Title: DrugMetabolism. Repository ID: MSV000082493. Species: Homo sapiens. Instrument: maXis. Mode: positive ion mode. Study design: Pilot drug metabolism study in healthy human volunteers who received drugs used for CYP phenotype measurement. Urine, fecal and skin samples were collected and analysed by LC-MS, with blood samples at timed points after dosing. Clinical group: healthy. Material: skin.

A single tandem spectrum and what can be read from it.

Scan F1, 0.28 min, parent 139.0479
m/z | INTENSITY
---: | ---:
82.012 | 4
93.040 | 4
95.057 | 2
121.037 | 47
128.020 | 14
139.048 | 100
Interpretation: Ion formula C4H8N2NaO2+; adduct and structure open. A better scan would help confirm this. Confidence 0.97.
Fragment ions: m/z 93.040 C3H6N2Na+ (CH2O2 lost) | m/z 95.057 C3H8N2Na+ (CO2 lost) | m/z 121.037 C4H6N2NaO+ (H2O lost) | m/z 139.048 C4H8N2NaO2+ precursor
